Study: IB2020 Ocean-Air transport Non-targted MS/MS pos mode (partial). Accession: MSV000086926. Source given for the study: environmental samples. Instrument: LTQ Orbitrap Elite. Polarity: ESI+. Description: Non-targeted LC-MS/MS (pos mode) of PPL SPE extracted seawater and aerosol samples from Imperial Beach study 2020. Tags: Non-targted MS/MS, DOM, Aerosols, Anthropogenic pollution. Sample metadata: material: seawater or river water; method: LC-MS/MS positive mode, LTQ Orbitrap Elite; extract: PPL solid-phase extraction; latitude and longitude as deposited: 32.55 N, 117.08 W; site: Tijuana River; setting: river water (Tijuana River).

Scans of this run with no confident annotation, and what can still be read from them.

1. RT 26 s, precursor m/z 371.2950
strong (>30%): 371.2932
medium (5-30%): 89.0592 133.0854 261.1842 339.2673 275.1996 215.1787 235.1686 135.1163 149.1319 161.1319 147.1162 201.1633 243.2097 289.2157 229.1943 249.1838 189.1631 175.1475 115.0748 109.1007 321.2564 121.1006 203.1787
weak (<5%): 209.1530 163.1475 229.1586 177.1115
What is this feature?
Likely Methyl Deoxycholate, COC(=O)CCC(C)C1CCC2C3CCC4CC(O)CCC4(C)C3CC(O)C12C or a close isomer (C25H42O4, [M+H-2H2O]+). Class: Steroids and steroid derivatives. (p = 0.74).
Ranked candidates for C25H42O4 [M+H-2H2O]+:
- Methyl Deoxycholate, COC(=O)CCC(C)C1CCC2C3CCC4CC(O)CCC4(C)C3CC(O)C12C 12%
- COC(=O)CCC(C)C1CCC2C3C(O)CC4CC(O)CCC4(C)C3CCC12C 4%
- something else 84%
Assigned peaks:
- 371.2932 = C25H39O2+ precursor
- 339.2673 = C24H35O+
- 321.2564 = C24H33+
- 289.2157 = C19H29O2+
- 275.1996 = C18H27O2+
- 261.1842 = C17H25O2+
- 249.1838 = C16H25O2+
- 243.2097 = C18H27+
- 235.1686 = C15H23O2+
- 229.1943 = C17H25+
- 229.1586 = C16H21O+
- 215.1787 = C16H23+
- 209.1530 = C13H21O2+
- 203.1787 = C15H23+
- 201.1633 = C15H21+
- 189.1631 = C14H21+
- 175.1475 = C13H19+
- 163.1475 = C12H19+
- 161.1319 = C12H17+
- 149.1319 = C11H17+
- 147.1162 = C11H15+
- 135.1163 = C10H15+
- 121.1006 = C9H13+
- 115.0748 = C6H11O2+
- 109.1007 = C8H13+

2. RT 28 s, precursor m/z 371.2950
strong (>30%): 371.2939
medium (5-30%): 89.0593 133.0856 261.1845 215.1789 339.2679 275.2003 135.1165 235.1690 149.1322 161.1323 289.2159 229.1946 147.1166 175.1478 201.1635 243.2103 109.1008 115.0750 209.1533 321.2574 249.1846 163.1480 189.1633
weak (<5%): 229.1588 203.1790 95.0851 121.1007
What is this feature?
Likely Methyl Deoxycholate, COC(=O)CCC(C)C1CCC2C3CCC4CC(O)CCC4(C)C3CC(O)C12C or a close isomer (C25H42O4, [M+H-2H2O]+). Class: Steroids and steroid derivatives. (p = 0.74).
Ranked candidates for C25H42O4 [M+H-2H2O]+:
- Methyl Deoxycholate, COC(=O)CCC(C)C1CCC2C3CCC4CC(O)CCC4(C)C3CC(O)C12C 12%
- COC(=O)CCC(C)C1CCC2C3C(O)CC4CC(O)CCC4(C)C3CCC12C 4%
- something else 84%
Assigned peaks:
- 371.2939 = C25H39O2+ precursor
- 339.2679 = C24H35O+
- 321.2574 = C24H33+
- 289.2159 = C19H29O2+
- 275.2003 = C18H27O2+
- 261.1845 = C17H25O2+
- 249.1846 = C16H25O2+
- 243.2103 = C18H27+
- 235.1690 = C15H23O2+
- 229.1946 = C17H25+
- 215.1789 = C16H23+
- 209.1533 = C13H21O2+
- 203.1790 = C15H23+
- 201.1635 = C15H21+
- 189.1633 = C14H21+
- 175.1478 = C13H19+
- 163.1480 = C12H19+
- 161.1323 = C12H17+
- 149.1322 = C11H17+
- 147.1166 = C11H15+
- 135.1165 = C10H15+
- 121.1007 = C9H13+
- 115.0750 = C6H11O2+
- 109.1008 = C8H13+
- 95.0851 = C7H11+

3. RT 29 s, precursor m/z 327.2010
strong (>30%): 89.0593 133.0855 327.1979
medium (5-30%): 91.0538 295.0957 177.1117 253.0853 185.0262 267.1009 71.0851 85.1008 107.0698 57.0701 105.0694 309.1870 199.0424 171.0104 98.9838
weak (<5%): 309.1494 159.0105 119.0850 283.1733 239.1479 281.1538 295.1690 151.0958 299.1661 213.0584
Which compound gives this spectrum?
Likely heptaethylene glycol, OCCOCCOCCOCCOCCOCCOCCO or a close isomer (C14H30O8, [M+H]+). (p = 0.82).
Ranked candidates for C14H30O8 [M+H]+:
- heptaethylene glycol, OCCOCCOCCOCCOCCOCCOCCO 44%
- something else 56%
Assigned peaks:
- 327.1979 = C14H31O8+ precursor
- 177.1117 = C8H17O4+
- 133.0855 = C6H13O3+
- 107.0698 = C4H11O3+
- 105.0694 = C8H9+
- 91.0538 = C7H7+
- 89.0593 = C4H9O2+
- 85.1008 = C6H13+
- 71.0851 = C5H11+
- 57.0701 = C4H9+

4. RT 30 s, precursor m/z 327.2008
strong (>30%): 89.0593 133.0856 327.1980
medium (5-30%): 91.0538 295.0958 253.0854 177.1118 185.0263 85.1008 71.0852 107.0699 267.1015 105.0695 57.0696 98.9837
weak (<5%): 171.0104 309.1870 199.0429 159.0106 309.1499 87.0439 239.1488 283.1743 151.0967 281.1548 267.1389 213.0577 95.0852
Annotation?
Likely heptaethylene glycol, OCCOCCOCCOCCOCCOCCOCCO or a close isomer (C14H30O8, [M+H]+). (p = 0.82).
Ranked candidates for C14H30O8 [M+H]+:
- heptaethylene glycol, OCCOCCOCCOCCOCCOCCOCCO 44%
- something else 56%
Assigned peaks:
- 327.1980 = C14H31O8+ precursor
- 177.1118 = C8H17O4+
- 133.0856 = C6H13O3+
- 107.0699 = C4H11O3+
- 105.0695 = C8H9+
- 91.0538 = C7H7+
- 89.0593 = C4H9O2+
- 85.1008 = C6H13+
- 71.0852 = C5H11+
- 57.0696 = C4H9+

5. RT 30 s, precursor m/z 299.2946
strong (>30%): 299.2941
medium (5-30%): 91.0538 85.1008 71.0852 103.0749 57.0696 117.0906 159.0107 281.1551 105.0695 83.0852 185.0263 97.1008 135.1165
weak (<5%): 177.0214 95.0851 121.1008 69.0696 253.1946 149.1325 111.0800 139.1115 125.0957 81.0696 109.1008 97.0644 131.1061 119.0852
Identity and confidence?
C19H39O2+; most likely C19H38O2 as [M+H]+. No structure assigned. (p = 0.99).
Ranked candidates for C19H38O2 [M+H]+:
- Methyl stearate, CCCCCCCCCCCCCCCCCC(=O)OC 20%
- something else 80%
Assigned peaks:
- 299.2941 = C19H39O2+ precursor
- 149.1325 = C11H17+
- 139.1115 = C9H15O+
- 135.1165 = C10H15+
- 131.1061 = C7H15O2+
- 125.0957 = C8H13O+
- 121.1008 = C9H13+
- 117.0906 = C6H13O2+
- 111.0800 = C7H11O+
- 109.1008 = C8H13+
- 103.0749 = C5H11O2+
- 97.1008 = C7H13+
- 97.0644 = C6H9O+
- 95.0851 = C7H11+
- 85.1008 = C6H13+
- 83.0852 = C6H11+
- 81.0696 = C6H9+
- 71.0852 = C5H11+
- 69.0696 = C5H9+
- 57.0696 = C4H9+

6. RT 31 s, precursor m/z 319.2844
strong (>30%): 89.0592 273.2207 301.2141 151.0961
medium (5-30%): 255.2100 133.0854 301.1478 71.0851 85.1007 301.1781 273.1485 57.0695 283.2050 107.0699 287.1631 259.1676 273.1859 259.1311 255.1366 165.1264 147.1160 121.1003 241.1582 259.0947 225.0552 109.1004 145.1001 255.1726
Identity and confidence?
Likely Triethylene Glycol Monododecyl Ether, CCCCCCCCCCCCOCCOCCOCCO or a close isomer (C18H38O4, [M+H]+). Class: Organooxygen compounds. (p = 0.84).
Ranked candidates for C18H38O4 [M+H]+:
- Triethylene Glycol Monododecyl Ether, CCCCCCCCCCCCOCCOCCOCCO 24%
- something else 76%
Assigned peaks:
- 165.1264 = C11H17O+
- 151.0961 = C6H15O4+
- 147.1160 = C11H15+
- 121.1003 = C9H13+
- 109.1004 = C8H13+
- 107.0699 = C4H11O3+
- 85.1007 = C6H13+
- 71.0851 = C5H11+
- 57.0695 = C4H9+

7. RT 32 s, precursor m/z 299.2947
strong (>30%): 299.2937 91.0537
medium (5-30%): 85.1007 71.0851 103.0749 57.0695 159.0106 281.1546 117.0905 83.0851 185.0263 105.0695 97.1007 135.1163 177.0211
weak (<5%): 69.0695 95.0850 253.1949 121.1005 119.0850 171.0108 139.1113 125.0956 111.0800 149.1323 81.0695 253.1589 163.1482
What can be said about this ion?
C19H39O2+; most likely C19H38O2 as [M+H]+. No structure assigned. (p = 0.99).
Ranked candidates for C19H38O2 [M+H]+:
- Methyl stearate, CCCCCCCCCCCCCCCCCC(=O)OC 20%
- something else 80%
Assigned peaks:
- 299.2937 = C19H39O2+ precursor
- 163.1482 = C12H19+
- 149.1323 = C11H17+
- 139.1113 = C9H15O+
- 135.1163 = C10H15+
- 125.0956 = C8H13O+
- 121.1005 = C9H13+
- 117.0905 = C6H13O2+
- 111.0800 = C7H11O+
- 103.0749 = C5H11O2+
- 97.1007 = C7H13+
- 95.0850 = C7H11+
- 85.1007 = C6H13+
- 83.0851 = C6H11+
- 81.0695 = C6H9+
- 71.0851 = C5H11+
- 69.0695 = C5H9+
- 57.0695 = C4H9+

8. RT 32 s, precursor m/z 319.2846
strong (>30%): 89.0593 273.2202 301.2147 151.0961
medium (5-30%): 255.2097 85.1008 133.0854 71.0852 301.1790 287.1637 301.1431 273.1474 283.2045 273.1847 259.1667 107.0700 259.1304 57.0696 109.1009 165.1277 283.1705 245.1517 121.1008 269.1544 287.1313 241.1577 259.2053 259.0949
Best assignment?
Likely Triethylene Glycol Monododecyl Ether, CCCCCCCCCCCCOCCOCCOCCO or a close isomer (C18H38O4, [M+H]+).

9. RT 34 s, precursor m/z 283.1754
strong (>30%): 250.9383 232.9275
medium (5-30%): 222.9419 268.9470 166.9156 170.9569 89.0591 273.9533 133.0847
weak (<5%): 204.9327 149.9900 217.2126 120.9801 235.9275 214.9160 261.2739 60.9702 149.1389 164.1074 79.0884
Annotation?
Ion formula C12H27O7+; adduct and structure open. A better scan would help confirm this. Much of the strong signal is not assigned to this ion.

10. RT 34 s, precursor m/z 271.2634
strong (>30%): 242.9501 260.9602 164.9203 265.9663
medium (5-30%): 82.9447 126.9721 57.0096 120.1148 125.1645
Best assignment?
Best ion formula, uncertain: C17H35O2+. A better scan would help confirm this.

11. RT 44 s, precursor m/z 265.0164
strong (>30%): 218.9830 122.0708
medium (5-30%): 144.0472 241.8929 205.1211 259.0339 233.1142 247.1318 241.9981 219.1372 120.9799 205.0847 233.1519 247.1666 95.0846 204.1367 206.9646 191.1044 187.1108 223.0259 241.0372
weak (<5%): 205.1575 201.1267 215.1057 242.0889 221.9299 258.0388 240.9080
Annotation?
Likely inorganic or metal-containing ion. A better scan would help confirm this. (p = 0.72)

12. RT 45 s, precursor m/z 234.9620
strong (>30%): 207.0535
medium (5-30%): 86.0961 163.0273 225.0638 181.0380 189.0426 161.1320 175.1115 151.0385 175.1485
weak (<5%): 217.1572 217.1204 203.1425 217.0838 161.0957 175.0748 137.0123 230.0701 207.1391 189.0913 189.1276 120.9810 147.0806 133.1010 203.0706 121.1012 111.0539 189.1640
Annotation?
Unassigned.

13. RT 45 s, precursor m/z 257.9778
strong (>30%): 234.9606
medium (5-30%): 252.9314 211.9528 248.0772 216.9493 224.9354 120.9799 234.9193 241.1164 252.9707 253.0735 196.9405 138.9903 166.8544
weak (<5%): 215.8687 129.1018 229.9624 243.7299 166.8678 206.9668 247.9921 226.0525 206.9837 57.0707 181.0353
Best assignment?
Likely inorganic or metal-containing ion. (p = 0.80)

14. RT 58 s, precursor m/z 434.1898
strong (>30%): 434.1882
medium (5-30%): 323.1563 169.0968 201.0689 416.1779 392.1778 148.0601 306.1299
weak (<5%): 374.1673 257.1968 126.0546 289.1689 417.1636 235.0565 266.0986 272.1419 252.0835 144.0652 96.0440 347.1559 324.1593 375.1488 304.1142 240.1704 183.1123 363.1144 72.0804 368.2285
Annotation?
Mass differences fit H2O to 416.1779, C2H2O to 392.1778, C2H4O2 to 374.1673. Small ions: 169.0968 C8H13N2O2+, 148.0601 C5H10NO4+, 144.0652 C6H10NO3+, 126.0546 C6H8NO2+, 96.0440 C5H6NO+, 72.0804 C4H10N+. Ranked ion formulas (unconfirmed): C17H32N5O4S2+ (96% of fragment height).

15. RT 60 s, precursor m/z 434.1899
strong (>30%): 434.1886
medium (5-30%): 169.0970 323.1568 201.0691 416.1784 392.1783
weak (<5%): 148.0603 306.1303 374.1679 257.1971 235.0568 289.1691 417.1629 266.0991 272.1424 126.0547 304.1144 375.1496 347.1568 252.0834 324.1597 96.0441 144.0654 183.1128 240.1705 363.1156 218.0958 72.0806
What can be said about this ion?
Mass differences fit H2O to 416.1784, C2H2O to 392.1783, C2H4O2 to 374.1679. Ranked ion formulas (unconfirmed): C25H28N3O2S+ (90% of fragment height); C19H29N3NaO7+ (85% of fragment height). The first would be C25H27N3O2S as [M+H]+. Assuming C25H28N3O2S+: peaks explained: 417.1629 C25H25N2O2S+, 416.1784 C25H26N3OS+, 392.1783 C23H26N3OS+, 375.1496 C23H23N2OS+, 374.1679 C23H24N3S+, 363.1156 C21H19N2O2S+, 347.1568 C22H23N2S+, 323.1568 C20H23N2S+, 306.1303 C20H20NS+, 304.1144 C20H18NS+, 289.1691 C20H21N2+, 266.0991 C17H16NS+, 252.0834 C16H14NS+, 235.0568 C16H11S+, 183.1128 C9H15N2O2+, 169.0970 C8H13N2O2+, 126.0547 C6H8NO2+, 96.0441 C5H6NO+, 72.0806 C4H10N+.

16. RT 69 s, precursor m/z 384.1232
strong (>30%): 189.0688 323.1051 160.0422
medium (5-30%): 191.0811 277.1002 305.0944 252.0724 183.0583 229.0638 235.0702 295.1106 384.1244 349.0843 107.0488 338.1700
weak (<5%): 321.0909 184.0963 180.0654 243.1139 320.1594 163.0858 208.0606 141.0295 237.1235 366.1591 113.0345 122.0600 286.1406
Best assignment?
[M+H]+ of C16H21N3O6S; a weak lead is amoxicilloic acid, CC1(C)SC(C(NC(=O)C(N)c2ccc(O)cc2)C(=O)O)NC1C(=O)O or something close to it. (p = 0.52).
Ranked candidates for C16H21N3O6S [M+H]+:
- amoxicilloic acid, CC1(C)SC(C(NC(=O)C(N)c2ccc(O)cc2)C(=O)O)NC1C(=O)O 52%
- CC(C)(S)C(N=CC(NC(=O)C(N)c1ccc(O)cc1)C(=O)O)C(=O)O 5%
- something else 43%
Assigned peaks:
- 384.1244 = C16H22N3O6S+ precursor
- 349.0843 = C16H17N2O5S+
- 323.1051 = C15H19N2O4S+
- 305.0944 = C15H17N2O3S+
- 295.1106 = C14H19N2O3S+
- 277.1002 = C14H17N2O2S+
- 235.0702 = C11H11N2O4+
- 229.0638 = C9H13N2O3S+
- 191.0811 = C10H11N2O2+
- 184.0963 = C9H14NO3+
- 183.0583 = C8H11N2OS+
- 180.0654 = C9H10NO3+
- 160.0422 = C6H10NO2S+
- 107.0488 = C7H7O+

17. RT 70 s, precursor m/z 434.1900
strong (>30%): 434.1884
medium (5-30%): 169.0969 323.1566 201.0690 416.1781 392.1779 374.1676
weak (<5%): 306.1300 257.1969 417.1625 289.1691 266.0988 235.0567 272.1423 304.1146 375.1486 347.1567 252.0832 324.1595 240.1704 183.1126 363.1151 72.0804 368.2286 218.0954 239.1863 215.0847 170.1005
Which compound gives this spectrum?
Mass differences fit NH3 to 417.1625, H2O to 416.1781, C2H2O to 392.1779, C2H4O2 to 374.1676. Ranked ion formulas (unconfirmed): C25H28N3O2S+ (88% of fragment height). The first would be C25H27N3O2S as [M+H]+. Assuming C25H28N3O2S+: fragment formulas: 417.1625 C25H25N2O2S+, 416.1781 C25H26N3OS+, 392.1779 C23H26N3OS+, 374.1676 C23H24N3S+, 363.1151 C21H19N2O2S+, 347.1567 C22H23N2S+, 323.1566 C20H23N2S+, 306.1300 C20H20NS+, 304.1146 C20H18NS+, 289.1691 C20H21N2+, 266.0988 C17H16NS+, 252.0832 C16H14NS+, 235.0567 C16H11S+, 183.1126 C9H15N2O2+, 169.0969 C8H13N2O2+, 72.0804 C4H10N+.

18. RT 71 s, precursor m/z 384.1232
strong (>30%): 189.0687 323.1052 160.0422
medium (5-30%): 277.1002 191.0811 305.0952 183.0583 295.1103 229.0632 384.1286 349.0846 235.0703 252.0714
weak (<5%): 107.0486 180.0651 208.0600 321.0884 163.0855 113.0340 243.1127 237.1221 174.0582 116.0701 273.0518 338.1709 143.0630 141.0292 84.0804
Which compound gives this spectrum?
[M+H]+ of C16H21N3O6S; a weak lead is amoxicilloic acid, CC1(C)SC(C(NC(=O)C(N)c2ccc(O)cc2)C(=O)O)NC1C(=O)O or something close to it. (p = 0.52).
Ranked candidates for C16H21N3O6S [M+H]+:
- amoxicilloic acid, CC1(C)SC(C(NC(=O)C(N)c2ccc(O)cc2)C(=O)O)NC1C(=O)O 52%
- CC(C)(S)C(N=CC(NC(=O)C(N)c1ccc(O)cc1)C(=O)O)C(=O)O 5%
- something else 43%
Assigned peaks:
- 349.0846 = C16H17N2O5S+
- 323.1052 = C15H19N2O4S+
- 321.0884 = C15H17N2O4S+
- 305.0952 = C15H17N2O3S+
- 295.1103 = C14H19N2O3S+
- 277.1002 = C14H17N2O2S+
- 235.0703 = C11H11N2O4+
- 229.0632 = C9H13N2O3S+
- 208.0600 = C10H10NO4+
- 191.0811 = C10H11N2O2+
- 183.0583 = C8H11N2OS+
- 180.0651 = C9H10NO3+
- 163.0855 = C9H11N2O+
- 160.0422 = C6H10NO2S+
- 107.0486 = C7H7O+

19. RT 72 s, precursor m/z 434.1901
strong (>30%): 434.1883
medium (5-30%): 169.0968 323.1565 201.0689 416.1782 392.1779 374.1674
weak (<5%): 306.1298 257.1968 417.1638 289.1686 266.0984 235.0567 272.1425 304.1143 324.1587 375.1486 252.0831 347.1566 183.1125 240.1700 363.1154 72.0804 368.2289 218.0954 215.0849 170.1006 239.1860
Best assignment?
Mass differences fit H2O to 416.1782, C2H2O to 392.1779, C2H4O2 to 374.1674. Ranked ion formulas (unconfirmed): C25H28N3O2S+ (84% of fragment height). The first would be C25H27N3O2S as [M+H]+. Assuming C25H28N3O2S+: assigned ions: 416.1782 C25H26N3OS+, 392.1779 C23H26N3OS+, 374.1674 C23H24N3S+, 363.1154 C21H19N2O2S+, 347.1566 C22H23N2S+, 323.1565 C20H23N2S+, 306.1298 C20H20NS+, 304.1143 C20H18NS+, 289.1686 C20H21N2+, 266.0984 C17H16NS+, 252.0831 C16H14NS+, 235.0567 C16H11S+, 183.1125 C9H15N2O2+, 169.0968 C8H13N2O2+, 72.0804 C4H10N+.
